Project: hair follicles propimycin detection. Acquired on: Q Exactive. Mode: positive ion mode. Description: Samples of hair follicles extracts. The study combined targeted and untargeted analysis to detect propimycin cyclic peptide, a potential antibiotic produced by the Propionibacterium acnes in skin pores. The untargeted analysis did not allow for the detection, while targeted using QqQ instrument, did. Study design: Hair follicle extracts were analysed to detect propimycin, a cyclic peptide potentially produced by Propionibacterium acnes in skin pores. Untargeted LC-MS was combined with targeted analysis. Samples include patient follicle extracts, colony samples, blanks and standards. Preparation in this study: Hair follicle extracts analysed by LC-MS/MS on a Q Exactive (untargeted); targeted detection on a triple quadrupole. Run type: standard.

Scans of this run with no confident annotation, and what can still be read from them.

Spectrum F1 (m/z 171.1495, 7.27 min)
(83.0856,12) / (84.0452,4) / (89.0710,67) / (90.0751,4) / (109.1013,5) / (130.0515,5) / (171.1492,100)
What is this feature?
C9H19N2O+; most likely C9H18N2O as [M+H]+. No structure assigned. Confidence 0.87.
Candidates for C9H18N2O [M+H]+, with the chance of each: 3-Cyclohexyl-1,1-dimethylurea, CN(C)C(=O)NC1CCCCC1, p=0.12 | 1-Cyclohexyl-3-ethylurea, CCNC(=O)NC1CCCCC1, p=0.05 | something else, p=0.83
Annotated peaks: 83.0856 C6H11+ | 84.0452 C4H6NO+ | 89.0710 C3H9N2O+ | 109.1013 C8H13+ | 171.1492 C9H19N2O+ precursor

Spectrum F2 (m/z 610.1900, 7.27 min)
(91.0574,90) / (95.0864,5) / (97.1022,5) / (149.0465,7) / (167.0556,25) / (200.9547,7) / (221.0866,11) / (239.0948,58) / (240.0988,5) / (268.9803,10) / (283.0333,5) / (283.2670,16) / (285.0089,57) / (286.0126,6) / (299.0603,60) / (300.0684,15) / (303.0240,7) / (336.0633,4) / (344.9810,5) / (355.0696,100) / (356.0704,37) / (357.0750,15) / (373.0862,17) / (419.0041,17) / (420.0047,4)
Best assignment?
Likely siloxane background ion. Confidence 0.95.

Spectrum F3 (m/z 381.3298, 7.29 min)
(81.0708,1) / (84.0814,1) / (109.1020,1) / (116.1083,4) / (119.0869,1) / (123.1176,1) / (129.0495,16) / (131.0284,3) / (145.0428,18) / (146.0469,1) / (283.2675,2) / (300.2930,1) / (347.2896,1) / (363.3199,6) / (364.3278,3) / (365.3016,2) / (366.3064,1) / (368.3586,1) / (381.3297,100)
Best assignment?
Losses from the precursor: H2O to 363.3199. Low-mass fragments fit 123.1176 C9H15+, 116.1083 C6H14NO+, 81.0708 C6H9+.

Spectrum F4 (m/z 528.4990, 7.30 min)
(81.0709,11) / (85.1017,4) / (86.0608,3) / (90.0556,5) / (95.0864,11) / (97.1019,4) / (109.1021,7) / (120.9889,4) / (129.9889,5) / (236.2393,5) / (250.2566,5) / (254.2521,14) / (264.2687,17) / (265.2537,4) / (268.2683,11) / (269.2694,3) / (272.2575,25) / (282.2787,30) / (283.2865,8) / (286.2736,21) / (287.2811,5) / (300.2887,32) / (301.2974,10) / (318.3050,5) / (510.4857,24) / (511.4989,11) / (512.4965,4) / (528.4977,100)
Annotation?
C32H66NO4+; most likely C32H65NO4 as [M+H]+. No structure assigned. Confidence 0.96.
Annotated peaks: 81.0709 C6H9+ | 85.1017 C6H13+ | 86.0608 C4H8NO+ | 90.0556 C3H8NO2+ | 95.0864 C7H11+ | 97.1019 C7H13+ | 109.1021 C8H13+ | 236.2393 C16H30N+ | 264.2687 C18H34N+ | 265.2537 C18H33O+ | 272.2575 C16H34NO2+ | 282.2787 C18H36NO+ | 286.2736 C17H36NO2+ | 300.2887 C18H38NO2+ | 510.4857 C32H64NO3+ | 528.4977 C32H66NO4+ precursor

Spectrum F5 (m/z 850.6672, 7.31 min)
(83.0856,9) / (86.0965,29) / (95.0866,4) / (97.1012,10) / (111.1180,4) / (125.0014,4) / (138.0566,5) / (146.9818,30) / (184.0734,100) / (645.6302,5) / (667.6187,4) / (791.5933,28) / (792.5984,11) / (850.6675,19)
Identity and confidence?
A weak lead: PC O-42:5, C50H92NO7P, [M+H]+. Confidence 0.69.
Annotated peaks: 83.0856 C6H11+ | 86.0965 C5H12N+ | 95.0866 C7H11+ | 97.1012 C7H13+ | 111.1180 C8H15+ | 184.0734 C5H15NO4P+ | 791.5933 C47H84O7P+ | 850.6675 C50H93NO7P+ precursor

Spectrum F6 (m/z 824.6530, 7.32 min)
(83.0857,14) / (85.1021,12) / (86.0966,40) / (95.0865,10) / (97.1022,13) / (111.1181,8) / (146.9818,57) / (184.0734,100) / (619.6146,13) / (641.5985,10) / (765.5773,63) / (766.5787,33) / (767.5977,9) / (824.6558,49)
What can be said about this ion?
A weak lead: PC O-40:4, C48H90NO7P, [M+H]+. This ion alone may not settle the call. Confidence 0.59.
Annotated peaks: 83.0857 C6H11+ | 85.1021 C6H13+ | 86.0966 C5H12N+ | 95.0865 C7H11+ | 97.1022 C7H13+ | 111.1181 C8H15+ | 184.0734 C5H15NO4P+ | 619.6146 C45H79+ | 765.5773 C45H82O7P+ | 766.5787 C44H81NO7P+ | 767.5977 C45H84O7P+ | 824.6558 C48H91NO7P+ precursor

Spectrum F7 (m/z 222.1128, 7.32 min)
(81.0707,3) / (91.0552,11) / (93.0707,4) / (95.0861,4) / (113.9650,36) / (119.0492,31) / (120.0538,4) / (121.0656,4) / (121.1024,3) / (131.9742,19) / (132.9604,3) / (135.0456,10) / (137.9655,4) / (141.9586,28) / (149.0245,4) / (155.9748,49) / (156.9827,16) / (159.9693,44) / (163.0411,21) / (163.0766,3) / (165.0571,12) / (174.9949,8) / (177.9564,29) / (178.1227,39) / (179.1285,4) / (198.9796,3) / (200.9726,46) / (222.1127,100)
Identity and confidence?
Ion formula C12H16NO3+; adduct and structure open. Much of the strong signal is not assigned to this ion.

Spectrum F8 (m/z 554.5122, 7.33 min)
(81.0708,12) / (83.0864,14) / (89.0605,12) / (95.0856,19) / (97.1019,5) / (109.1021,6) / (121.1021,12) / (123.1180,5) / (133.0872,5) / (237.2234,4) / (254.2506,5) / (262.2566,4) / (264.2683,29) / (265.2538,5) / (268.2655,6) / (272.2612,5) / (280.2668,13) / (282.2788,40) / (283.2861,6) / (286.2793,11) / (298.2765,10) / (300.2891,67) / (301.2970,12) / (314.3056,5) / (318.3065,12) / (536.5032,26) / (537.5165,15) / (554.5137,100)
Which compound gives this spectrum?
A weak lead: Cer 34:1;O3, C34H67NO4, [M+H]+. Confidence 0.58.
Annotated peaks: 81.0708 C6H9+ | 83.0864 C6H11+ | 95.0856 C7H11+ | 97.1019 C7H13+ | 109.1021 C8H13+ | 121.1021 C9H13+ | 123.1180 C9H15+ | 237.2234 C16H29O+ | 264.2683 C18H34N+ | 265.2538 C18H33O+ | 268.2655 C17H34NO+ | 282.2788 C18H36NO+ | 298.2765 C18H36NO2+ | 300.2891 C18H38NO2+ | 314.3056 C19H40NO2+ | 536.5032 C34H66NO3+ | 554.5137 C34H68NO4+ precursor

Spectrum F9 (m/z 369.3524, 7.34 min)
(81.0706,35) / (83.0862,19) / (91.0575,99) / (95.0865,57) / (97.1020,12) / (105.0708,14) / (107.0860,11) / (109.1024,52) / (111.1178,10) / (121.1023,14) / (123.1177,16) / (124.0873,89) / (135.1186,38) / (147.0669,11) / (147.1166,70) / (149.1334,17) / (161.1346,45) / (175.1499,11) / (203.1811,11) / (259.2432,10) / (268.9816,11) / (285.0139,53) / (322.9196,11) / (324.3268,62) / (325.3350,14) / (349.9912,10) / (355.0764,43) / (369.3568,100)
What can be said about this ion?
Best ion formula, uncertain: C27H45+.

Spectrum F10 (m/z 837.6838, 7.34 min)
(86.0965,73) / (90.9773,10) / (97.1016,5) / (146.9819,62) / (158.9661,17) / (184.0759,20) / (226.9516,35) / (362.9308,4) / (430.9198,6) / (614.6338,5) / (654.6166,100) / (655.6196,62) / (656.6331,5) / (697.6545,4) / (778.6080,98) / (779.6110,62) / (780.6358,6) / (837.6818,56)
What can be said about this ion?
Losses from the precursor: C3H9N to 778.6080. Low-mass fragments fit 86.0965 C5H12N+. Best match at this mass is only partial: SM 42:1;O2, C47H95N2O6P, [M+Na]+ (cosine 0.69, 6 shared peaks).

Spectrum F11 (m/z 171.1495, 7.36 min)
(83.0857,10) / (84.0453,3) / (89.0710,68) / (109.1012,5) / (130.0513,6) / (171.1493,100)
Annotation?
C9H19N2O+; most likely C9H18N2O as [M+H]+. No structure assigned. Confidence 0.87.
Candidates for C9H18N2O [M+H]+, with the chance of each: 3-Cyclohexyl-1,1-dimethylurea, CN(C)C(=O)NC1CCCCC1, p=0.12 | 1-Cyclohexyl-3-ethylurea, CCNC(=O)NC1CCCCC1, p=0.05 | something else, p=0.83
Annotated peaks: 83.0857 C6H11+ | 84.0453 C4H6NO+ | 89.0710 C3H9N2O+ | 109.1012 C8H13+ | 171.1493 C9H19N2O+ precursor

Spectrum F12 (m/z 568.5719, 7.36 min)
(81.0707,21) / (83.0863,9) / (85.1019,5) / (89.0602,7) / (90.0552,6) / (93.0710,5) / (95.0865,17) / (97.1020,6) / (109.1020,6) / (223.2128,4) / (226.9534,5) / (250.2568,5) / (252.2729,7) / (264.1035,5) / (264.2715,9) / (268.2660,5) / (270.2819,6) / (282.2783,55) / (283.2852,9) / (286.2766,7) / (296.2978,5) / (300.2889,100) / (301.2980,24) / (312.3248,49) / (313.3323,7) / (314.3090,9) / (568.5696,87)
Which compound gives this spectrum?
Likely the lipid Cer 36:0;O2 (C36H73NO3, [M+H]+). Confidence 0.76.
Annotated peaks: 81.0707 C6H9+ | 83.0863 C6H11+ | 85.1019 C6H13+ | 90.0552 C3H8NO2+ | 93.0710 C7H9+ | 95.0865 C7H11+ | 97.1020 C7H13+ | 109.1020 C8H13+ | 268.2660 C17H34NO+ | 282.2783 C18H36NO+ | 286.2766 C17H36NO2+ | 300.2889 C18H38NO2+ | 312.3248 C20H42NO+ | 568.5696 C36H74NO3+ precursor

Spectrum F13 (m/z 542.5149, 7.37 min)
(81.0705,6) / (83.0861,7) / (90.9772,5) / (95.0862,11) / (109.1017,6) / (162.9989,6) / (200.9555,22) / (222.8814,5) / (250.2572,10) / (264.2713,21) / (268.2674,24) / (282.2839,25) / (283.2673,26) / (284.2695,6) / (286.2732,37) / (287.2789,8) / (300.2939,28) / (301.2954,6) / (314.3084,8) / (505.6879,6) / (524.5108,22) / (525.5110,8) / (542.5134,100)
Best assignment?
Low-mass fragments fit 109.1017 C8H13+, 95.0862 C7H11+, 83.0861 C6H11+, 81.0705 C6H9+.

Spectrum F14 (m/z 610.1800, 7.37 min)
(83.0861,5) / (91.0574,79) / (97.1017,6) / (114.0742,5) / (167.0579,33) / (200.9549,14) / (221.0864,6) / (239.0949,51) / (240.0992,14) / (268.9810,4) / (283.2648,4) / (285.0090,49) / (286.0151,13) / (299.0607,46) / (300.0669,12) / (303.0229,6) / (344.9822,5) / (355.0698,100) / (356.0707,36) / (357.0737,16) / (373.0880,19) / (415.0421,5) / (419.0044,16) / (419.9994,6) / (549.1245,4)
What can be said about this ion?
Likely siloxane background ion. Confidence 0.95.

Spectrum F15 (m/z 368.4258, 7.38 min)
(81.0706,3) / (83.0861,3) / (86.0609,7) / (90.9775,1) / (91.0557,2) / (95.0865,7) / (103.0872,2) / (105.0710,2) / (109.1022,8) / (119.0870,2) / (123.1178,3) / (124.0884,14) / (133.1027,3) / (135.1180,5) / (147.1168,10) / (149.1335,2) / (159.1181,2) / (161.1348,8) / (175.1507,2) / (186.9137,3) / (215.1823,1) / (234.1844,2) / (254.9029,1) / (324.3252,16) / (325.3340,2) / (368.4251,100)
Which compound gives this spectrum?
Best ion formula, uncertain: C25H54N+. The call may need more than this one scan.

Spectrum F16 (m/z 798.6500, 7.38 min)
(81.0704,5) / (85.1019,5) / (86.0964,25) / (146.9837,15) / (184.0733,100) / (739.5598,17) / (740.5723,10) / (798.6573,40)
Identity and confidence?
Low-mass fragments fit 86.0964 C5H12N+, 85.1019 C6H13+, 81.0704 C6H9+.

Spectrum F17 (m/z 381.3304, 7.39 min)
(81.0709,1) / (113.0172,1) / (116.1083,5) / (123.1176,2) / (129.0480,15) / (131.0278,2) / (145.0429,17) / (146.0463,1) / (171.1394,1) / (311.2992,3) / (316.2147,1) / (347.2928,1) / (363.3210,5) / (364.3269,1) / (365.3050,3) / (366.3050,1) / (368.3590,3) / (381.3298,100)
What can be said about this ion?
Losses from the precursor: H2O to 363.3210. Low-mass fragments fit 171.1394 C10H19O2+, 123.1176 C9H15+, 116.1083 C6H14NO+, 81.0709 C6H9+.

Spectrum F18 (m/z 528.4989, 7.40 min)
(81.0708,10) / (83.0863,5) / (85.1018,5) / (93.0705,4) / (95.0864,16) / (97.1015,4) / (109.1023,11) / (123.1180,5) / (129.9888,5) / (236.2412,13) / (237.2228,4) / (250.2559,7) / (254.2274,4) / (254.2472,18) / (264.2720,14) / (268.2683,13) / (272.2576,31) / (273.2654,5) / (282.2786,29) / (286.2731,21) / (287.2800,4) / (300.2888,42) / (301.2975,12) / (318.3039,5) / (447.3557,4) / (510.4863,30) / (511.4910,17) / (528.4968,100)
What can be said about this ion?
C32H66NO4+; most likely C32H65NO4 as [M+H]+. No structure assigned. Confidence 0.97.
Annotated peaks: 81.0708 C6H9+ | 83.0863 C6H11+ | 85.1018 C6H13+ | 93.0705 C7H9+ | 95.0864 C7H11+ | 97.1015 C7H13+ | 109.1023 C8H13+ | 123.1180 C9H15+ | 237.2228 C16H29O+ | 254.2472 C16H32NO+ | 272.2576 C16H34NO2+ | 282.2786 C18H36NO+ | 286.2731 C17H36NO2+ | 300.2888 C18H38NO2+ | 510.4863 C32H64NO3+ | 528.4968 C32H66NO4+ precursor

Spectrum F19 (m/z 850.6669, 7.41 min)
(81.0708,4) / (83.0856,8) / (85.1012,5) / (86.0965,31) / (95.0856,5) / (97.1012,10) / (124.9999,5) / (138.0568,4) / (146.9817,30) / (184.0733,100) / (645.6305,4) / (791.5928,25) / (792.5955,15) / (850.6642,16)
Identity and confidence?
A weak lead: PC O-42:5, C50H92NO7P, [M+H]+. Confidence 0.69.
Annotated peaks: 81.0708 C6H9+ | 83.0856 C6H11+ | 85.1012 C6H13+ | 86.0965 C5H12N+ | 95.0856 C7H11+ | 97.1012 C7H13+ | 124.9999 C2H6O4P+ | 184.0733 C5H15NO4P+ | 791.5928 C47H84O7P+ | 792.5955 C46H83NO7P+ | 850.6642 C50H93NO7P+ precursor
